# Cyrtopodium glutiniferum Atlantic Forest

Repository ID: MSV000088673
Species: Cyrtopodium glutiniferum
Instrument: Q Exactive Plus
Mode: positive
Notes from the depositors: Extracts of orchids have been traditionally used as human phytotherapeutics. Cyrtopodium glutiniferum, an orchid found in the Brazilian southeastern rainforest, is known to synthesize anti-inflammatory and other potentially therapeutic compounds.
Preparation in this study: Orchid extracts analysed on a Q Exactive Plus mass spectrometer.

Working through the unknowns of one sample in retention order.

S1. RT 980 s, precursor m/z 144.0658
  62.930 / 0.12
  70.066 / 0.09 C4H8N+ (C2H2O3 lost)
  80.050 / 0.05 C5H6N+ (CH2O2 + H2O lost)
  84.045 / 0.12 C4H6NO+ (C2H4O2 lost)
  85.029 / 0.10 C4H5O2+ (C2H5NO lost)
  96.045 / 0.13 C5H6NO+ (CH4O2 lost)
  98.061 / 0.43 C5H8NO+ (CH2O2 lost)
  98.097 / 0.19
  99.045 / 0.08 C5H7O2+ (CH3NO lost)
  99.064 / 0.05
  117.071 / 0.15
  121.967 / 0.58
  126.056 / 0.25 C6H8NO2+ (H2O lost)
  144.066 / 1.00 precursor
ID: Ion formula C6H10NO3+; adduct and structure open. Estimated probability 1.00.

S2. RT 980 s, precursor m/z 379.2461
  60.045 / 0.17
  67.055 / 0.05 C5H7+
  81.071 / 0.14 C6H9+
  91.055 / 0.08 C7H7+
  93.071 / 0.08 C7H9+
  105.071 / 0.11 C8H9+
  106.051 / 0.29
  107.050 / 0.04 C7H7O+
  107.086 / 0.10 C8H11+
  109.066 / 0.09 C7H9O+
  137.060 / 0.38 C8H9O2+
  275.202 / 0.15 C18H27O2+
  362.235 / 0.15
  379.248 / 1.00 precursor
ID: Best ion formula, uncertain: C20H36NaO5+. Another ion of the same compound would help confirm this. Estimated probability 0.57.

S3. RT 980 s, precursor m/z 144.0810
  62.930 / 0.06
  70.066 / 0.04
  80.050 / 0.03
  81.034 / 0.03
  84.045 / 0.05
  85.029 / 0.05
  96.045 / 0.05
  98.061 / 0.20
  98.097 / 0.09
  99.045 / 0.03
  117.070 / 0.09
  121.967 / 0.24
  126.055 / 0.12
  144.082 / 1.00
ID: Best ion formula, uncertain: C10H10N+.

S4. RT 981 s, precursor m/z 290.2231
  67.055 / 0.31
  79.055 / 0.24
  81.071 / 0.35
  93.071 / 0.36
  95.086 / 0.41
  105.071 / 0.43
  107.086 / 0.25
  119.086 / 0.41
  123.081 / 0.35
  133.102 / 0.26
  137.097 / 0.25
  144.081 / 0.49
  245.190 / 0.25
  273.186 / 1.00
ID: Tentative formulas, best first: C17H28N3O+ (score 0.56, explains 91%). The first would be C17H27N3O as [M+H]+. Under C17H28N3O+: peaks explained: 144.081 C10H10N+, 137.097 C9H13O+, 133.102 C10H13+, 123.081 C8H11O+, 119.086 C9H11+, 107.086 C8H11+, 105.071 C8H9+, 95.086 C7H11+, 93.071 C7H9+, 81.071 C6H9+, 79.055 C6H7+, 67.055 C5H7+. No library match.

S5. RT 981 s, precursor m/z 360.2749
  60.045 / 0.67 C2H6NO+
  67.055 / 0.11 C5H7+
  79.055 / 0.11 C6H7+
  81.071 / 0.13 C6H9+
  93.070 / 0.29 C7H9+
  95.086 / 0.11 C7H11+
  117.070 / 0.11 C9H9+
  264.233 / 0.37 C17H30NO+ (C2H8O4 lost)
  282.244 / 0.35 C17H32NO2+ (C2H6O3 lost)
  320.127 / 1.00
  324.253 / 0.13
  342.267 / 0.78 C19H36NO4+ (H2O lost)
  343.267 / 0.34
  360.276 / 0.24 precursor
ID: Likely formula C19H37NO5 ([M+H]+, ion C19H38NO5+). Estimated probability 0.93.
Ranked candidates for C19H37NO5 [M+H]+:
  O=C(CCCCO)CCCCCCCCCC1NC(CO)C(O)C1O (in silico) (0.10)
  CC1NC(CCCCCCC(CO)CCC(O)CC(=O)O)CCC1O (0.05)
  none of these (0.85)

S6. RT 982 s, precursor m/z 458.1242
  132.045 / 0.20 C8H6NO+
  157.065 / 0.41 C11H9O+
  239.071 / 0.06 C15H11O3+
  251.071 / 0.12 C16H11O3+
  252.079 / 0.21 C16H12O3+•
  256.136 / 0.20
  352.096 / 0.09
  356.128 / 0.13
  366.111 / 0.11
  369.100 / 0.12
  384.124 / 1.00 C24H18NO4+ (C2H2O3 lost)
  385.128 / 0.32
  412.118 / 0.06
  458.123 / 0.10 precursor
ID: Best ion formula, uncertain: C26H20NO7+. Estimated probability 0.51.

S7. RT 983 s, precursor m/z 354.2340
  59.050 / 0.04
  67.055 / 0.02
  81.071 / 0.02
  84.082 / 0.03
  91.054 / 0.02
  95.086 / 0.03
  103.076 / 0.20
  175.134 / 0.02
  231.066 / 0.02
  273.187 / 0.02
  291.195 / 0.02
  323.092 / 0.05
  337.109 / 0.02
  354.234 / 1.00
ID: Fragments with one fitting formula: 103.076 C5H11O2+, 95.086 C7H11+, 91.054 C7H7+, 84.082 C5H10N+, 81.071 C6H9+, 67.055 C5H7+. Possible markers: 84.082 (lysine or pipecolate immonium). No confident formula. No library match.

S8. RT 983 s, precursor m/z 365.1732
  69.071 / 0.03 C5H9+
  81.071 / 0.06 C6H9+
  90.056 / 0.07
  93.070 / 0.02 C7H9+
  95.086 / 0.03 C7H11+
  106.050 / 0.03
  107.086 / 0.02 C8H11+
  117.055 / 0.02 C5H9O3+
  182.050 / 0.33 C11H11K+•
  194.050 / 0.08 C12H11K+•
  250.113 / 0.19 C16H19K+•
  277.217 / 0.02
  303.195 / 0.02
  365.175 / 1.00 precursor
ID: Best ion formula, uncertain: C18H30KO5+. Another ion of the same compound would help confirm this. Estimated probability 0.59.

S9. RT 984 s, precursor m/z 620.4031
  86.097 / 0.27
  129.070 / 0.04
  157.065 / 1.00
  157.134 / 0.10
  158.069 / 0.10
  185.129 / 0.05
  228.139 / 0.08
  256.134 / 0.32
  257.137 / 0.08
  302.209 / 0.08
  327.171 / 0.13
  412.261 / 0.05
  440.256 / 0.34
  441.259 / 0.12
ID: Fragments with one fitting formula: 157.065 C11H9O+, 86.097 C5H12N+. Possible markers: 86.097 (leucine or isoleucine immonium). No confident formula. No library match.

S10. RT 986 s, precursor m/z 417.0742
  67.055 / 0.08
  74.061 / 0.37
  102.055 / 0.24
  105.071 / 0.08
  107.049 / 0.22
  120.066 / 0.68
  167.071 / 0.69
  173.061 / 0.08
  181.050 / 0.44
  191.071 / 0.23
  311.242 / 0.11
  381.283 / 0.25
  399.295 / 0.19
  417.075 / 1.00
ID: Fragments with one fitting formula: 120.066 C4H10NO3+, 107.049 C7H7O+, 105.071 C8H9+, 102.055 C4H8NO2+, 74.061 C3H8NO+, 67.055 C5H7+. No confident formula. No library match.

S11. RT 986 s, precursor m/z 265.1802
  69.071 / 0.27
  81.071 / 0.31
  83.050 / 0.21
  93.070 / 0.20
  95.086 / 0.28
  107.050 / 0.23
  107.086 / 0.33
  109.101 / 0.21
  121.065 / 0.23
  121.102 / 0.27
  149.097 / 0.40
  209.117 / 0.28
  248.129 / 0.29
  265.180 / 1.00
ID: Mass differences fit C4H8 to 209.117. Fragments with one fitting formula: 149.097 C10H13O+, 121.102 C9H13+, 121.065 C8H9O+, 109.101 C8H13+, 107.086 C8H11+, 107.050 C7H7O+, 95.086 C7H11+, 93.070 C7H9+, 83.050 C5H7O+, 81.071 C6H9+, 69.071 C5H9+. No confident formula. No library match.

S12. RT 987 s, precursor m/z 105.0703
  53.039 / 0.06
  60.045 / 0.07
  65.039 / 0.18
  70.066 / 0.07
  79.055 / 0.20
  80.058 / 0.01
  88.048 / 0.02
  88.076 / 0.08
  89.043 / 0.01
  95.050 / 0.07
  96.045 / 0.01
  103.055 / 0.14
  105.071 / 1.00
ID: Fragments with one fitting formula: 103.055 C8H7+, 79.055 C6H7+. No confident formula. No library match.

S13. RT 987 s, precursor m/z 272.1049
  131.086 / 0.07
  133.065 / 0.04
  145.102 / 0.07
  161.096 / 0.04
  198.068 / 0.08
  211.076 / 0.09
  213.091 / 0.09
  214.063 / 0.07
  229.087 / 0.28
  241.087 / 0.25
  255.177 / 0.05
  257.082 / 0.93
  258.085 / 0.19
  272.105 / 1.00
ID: Fragments with one fitting formula: 145.102 C11H13+, 131.086 C10H11+. No confident formula. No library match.

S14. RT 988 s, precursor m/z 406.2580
  69.071 / 0.03 C5H9+
  91.055 / 0.04 C7H7+
  95.086 / 0.03 C7H11+
  117.071 / 0.31 C9H9+
  119.086 / 0.03 C9H11+
  131.086 / 0.15 C10H11+
  133.065 / 0.03 C9H9O+
  177.092 / 0.05 C11H13O2+
  295.171 / 0.03
  335.218 / 0.04
  343.804 / 0.03
  388.246 / 0.11
  406.258 / 1.00 precursor
ID: Best ion formula, uncertain: C21H37NNaO5+. Another ion of the same compound would help confirm this. Estimated probability 0.67.

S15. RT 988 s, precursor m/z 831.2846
  175.037 / 0.66 C8H8NaO3+
  176.041 / 0.04
  205.048 / 0.02
  219.065 / 0.01
  369.415 / 0.01
  409.126 / 0.01
  438.129 / 0.01
  439.141 / 0.04 C24H23O8+
  440.148 / 0.02
  453.155 / 0.10 C23H26NaO8+
  454.160 / 0.02
  635.218 / 0.01
  719.179 / 0.02
  831.286 / 1.00 precursor
ID: Likely formula C42H48O16 ([M+Na]+, ion C42H48NaO16+). Estimated probability 0.83.
Ranked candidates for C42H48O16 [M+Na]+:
  COc1cc(C(=O)C(CO)Oc2c(OC)cc(C3OCC4C(c5cc(OC)c(OC(CO)C(O)c6ccc(O)c(OC)c6)c(OC)c5)OCC34)cc2OC)ccc1O (in silico) (0.07)
  COc1cc(C(=O)C(CO)Oc2ccc(C(O)C(CO)Oc3c(OC)cc(C4OCC5C(c6cc(OC)c(O)c(OC)c6)OCC45)cc3OC)cc2OC)ccc1O (in silico) (0.03)
  COc1cc(C(=O)C(CO)Oc2c(OC)cc(C3OCC4C(c5cc(OC)c(OC(CO)C(O)c6cccc(O)c6OC)c(OC)c5)OCC34)cc2OC)ccc1O (in silico) (0.03)
  none of these (0.87)

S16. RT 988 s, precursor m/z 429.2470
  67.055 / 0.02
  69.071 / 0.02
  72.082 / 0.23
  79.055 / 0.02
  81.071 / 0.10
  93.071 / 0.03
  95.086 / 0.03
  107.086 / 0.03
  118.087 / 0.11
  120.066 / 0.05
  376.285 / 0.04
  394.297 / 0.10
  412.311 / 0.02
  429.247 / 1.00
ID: Fragments with one fitting formula: 120.066 C4H10NO3+, 118.087 C5H12NO2+, 107.086 C8H11+, 95.086 C7H11+, 93.071 C7H9+, 81.071 C6H9+, 79.055 C6H7+, 72.082 C4H10N+, 69.071 C5H9+, 67.055 C5H7+. No confident formula. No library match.

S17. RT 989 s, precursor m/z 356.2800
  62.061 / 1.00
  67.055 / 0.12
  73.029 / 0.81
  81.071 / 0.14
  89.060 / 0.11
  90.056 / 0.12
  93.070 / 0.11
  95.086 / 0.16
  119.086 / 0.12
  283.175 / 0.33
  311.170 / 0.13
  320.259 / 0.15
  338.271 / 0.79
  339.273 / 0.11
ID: Mass differences fit H2O to 338.271, 2 H2O to 320.259. Fragments with one fitting formula: 119.086 C9H11+, 95.086 C7H11+, 93.070 C7H9+, 90.056 C3H8NO2+, 89.060 C4H9O2+, 81.071 C6H9+, 67.055 C5H7+. No confident formula. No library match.

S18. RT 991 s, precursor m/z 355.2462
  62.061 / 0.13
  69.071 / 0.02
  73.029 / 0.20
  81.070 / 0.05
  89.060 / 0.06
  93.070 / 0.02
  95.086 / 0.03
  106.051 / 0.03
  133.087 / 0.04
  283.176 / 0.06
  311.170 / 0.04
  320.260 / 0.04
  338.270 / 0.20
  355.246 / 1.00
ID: Likely formula C18H36O5 ([M+Na]+, ion C18H36NaO5+).

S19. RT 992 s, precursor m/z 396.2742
  56.050 / 0.12 C3H6N+
  67.055 / 0.04 C5H7+
  74.061 / 0.16 C3H8NO+
  81.071 / 0.06 C6H9+
  93.070 / 0.05 C7H9+
  95.086 / 0.04 C7H11+
  102.056 / 0.06 C4H8NO2+
  107.086 / 0.04 C8H11+
  111.081 / 0.04 C7H11O+
  120.066 / 0.15 C4H10NO3+
  126.092 / 0.04 C7H12NO+
  378.265 / 0.39
  379.267 / 0.04
  396.277 / 1.00 precursor
ID: Likely formula C22H37NO5 ([M+H]+, ion C22H38NO5+). Class: Carboxylic acids and derivatives. Estimated probability 0.90.

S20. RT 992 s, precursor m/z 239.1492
  67.055 / 0.12 C5H7+
  69.071 / 0.13 C5H9+
  81.034 / 0.12 C5H5O+
  81.071 / 0.12 C6H9+
  83.050 / 0.06 C5H7O+
  85.066 / 0.06 C5H9O+
  89.060 / 1.00 C4H9O2+
  95.086 / 0.20 C7H11+
  107.071 / 0.05 C4H11O3+
  119.086 / 0.06 C9H11+
  123.081 / 0.10 C8H11O+
  126.055 / 0.07
  133.086 / 0.42 C6H13O3+
  221.154 / 0.16
ID: Likely pentaethylene glycol, OCCOCCOCCOCCOCCO (C10H22O6, [M+H]+). Estimated probability 0.75.
Ranked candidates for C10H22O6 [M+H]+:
  pentaethylene glycol, OCCOCCOCCOCCOCCO (0.75)
  none of these (0.25)

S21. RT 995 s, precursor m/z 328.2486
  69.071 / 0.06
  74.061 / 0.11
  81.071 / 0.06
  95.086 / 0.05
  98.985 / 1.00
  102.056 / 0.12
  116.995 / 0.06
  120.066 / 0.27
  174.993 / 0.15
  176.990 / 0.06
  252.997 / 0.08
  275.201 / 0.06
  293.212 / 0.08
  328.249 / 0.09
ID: Best ion formula, uncertain: C18H34NO4+. Much of the strong signal is not assigned to this ion.

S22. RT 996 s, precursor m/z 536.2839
  105.070 / 0.03 C8H9+
  127.015 / 0.02
  161.970 / 0.02
  163.860 / 0.02
  167.056 / 0.02 C5H11O6+
  224.053 / 0.14
  226.069 / 0.04
  237.039 / 0.02
  242.066 / 0.04 C8H13NNaO6+
  299.062 / 0.02 C10H14NNaO8+•
  536.283 / 1.00 precursor
ID: Best ion formula, uncertain: C26H43NNaO9+. Estimated probability 0.61.

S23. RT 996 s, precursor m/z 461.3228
  60.045 / 0.21 C2H6NO+
  71.086 / 0.11 C5H11+
  88.040 / 0.06 C3H6NO2+
  95.086 / 0.12 C7H11+
  106.051 / 0.69 C3H8NO3+
  151.112 / 0.13 C10H15O+
  155.107 / 0.06 C9H15O2+
  275.202 / 0.14
  293.212 / 0.12
  380.244 / 0.52 C21H34NO5+ (C2H11NO2 lost)
  381.247 / 0.06
  398.254 / 1.00
  399.256 / 0.22
  431.222 / 0.11
ID: Best ion formula, uncertain: C23H45N2O7+. Estimated probability 0.69.

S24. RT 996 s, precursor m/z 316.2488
  50.926 / 0.27
  69.071 / 0.37 C5H9+
  97.065 / 0.37 C6H9O+
  106.080 / 0.34
  107.086 / 0.48 C8H11+
  123.081 / 0.42 C8H11O+
  137.060 / 0.65 C8H9O2+
  151.076 / 0.40 C9H11O2+
  169.121 / 1.00
  189.016 / 0.41
  309.315 / 0.39
ID: Best ion formula, uncertain: C17H34NO4+. Estimated probability 0.60.

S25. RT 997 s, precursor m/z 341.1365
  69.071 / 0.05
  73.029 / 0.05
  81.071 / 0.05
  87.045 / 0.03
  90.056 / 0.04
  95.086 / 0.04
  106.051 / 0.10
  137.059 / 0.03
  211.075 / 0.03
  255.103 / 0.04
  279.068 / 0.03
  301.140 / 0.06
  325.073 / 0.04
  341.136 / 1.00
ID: Fragments with one fitting formula: 106.051 C3H8NO3+, 95.086 C7H11+, 90.056 C3H8NO2+, 81.071 C6H9+, 73.029 C3H5O2+, 69.071 C5H9+. No confident formula. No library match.

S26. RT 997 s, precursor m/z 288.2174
  55.055 / 0.13 C4H7+
  67.055 / 0.16 C5H7+
  81.071 / 0.37 C6H9+
  90.977 / 1.00
  91.055 / 0.29 C7H7+
  95.086 / 0.47 C7H11+
  105.070 / 0.28 C8H9+
  107.050 / 0.15 C7H7O+
  107.086 / 0.15 C8H11+
  109.102 / 0.14 C8H13+
  133.101 / 0.15 C10H13+
  135.081 / 0.24 C9H11O+
  220.934 / 0.57
  271.169 / 0.36
ID: Best ion formula, uncertain: C15H30NO4+. Estimated probability 0.64.

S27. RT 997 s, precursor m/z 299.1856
  67.055 / 0.30 C5H7+
  79.055 / 0.17 C6H7+
  81.071 / 0.35 C6H9+
  89.061 / 0.94 C4H9O2+
  91.055 / 0.15 C7H7+
  93.070 / 0.43 C7H9+
  95.086 / 0.15 C7H11+
  105.071 / 0.15 C8H9+
  107.086 / 0.16 C8H11+
  130.939 / 0.35
  133.086 / 0.33 C6H13O3+
  189.128 / 0.28 C13H17O+
  217.123 / 0.31 C14H17O2+ (C2H10O3 lost)
  283.176 / 1.00
ID: Best ion formula, uncertain: C16H27O5+. Estimated probability 0.59.

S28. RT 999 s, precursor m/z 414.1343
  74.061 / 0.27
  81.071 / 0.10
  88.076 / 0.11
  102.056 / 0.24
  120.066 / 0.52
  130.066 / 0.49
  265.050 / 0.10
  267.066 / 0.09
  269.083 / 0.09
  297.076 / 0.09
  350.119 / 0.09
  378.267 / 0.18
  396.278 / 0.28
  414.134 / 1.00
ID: Best ion formula, uncertain: C25H20NO5+.

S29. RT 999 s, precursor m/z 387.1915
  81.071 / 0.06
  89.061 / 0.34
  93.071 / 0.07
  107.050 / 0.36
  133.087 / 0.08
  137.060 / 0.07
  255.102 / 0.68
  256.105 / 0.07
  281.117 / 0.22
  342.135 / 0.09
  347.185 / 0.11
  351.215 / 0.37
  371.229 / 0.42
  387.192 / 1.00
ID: Mass differences fit HCl to 351.215, C2H7N to 342.135. Fragments with one fitting formula: 133.087 C6H13O3+, 107.050 C7H7O+, 93.071 C7H9+, 89.061 C4H9O2+, 81.071 C6H9+. Possible markers: 89.061 (polyethylene glycol unit). No confident formula. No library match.
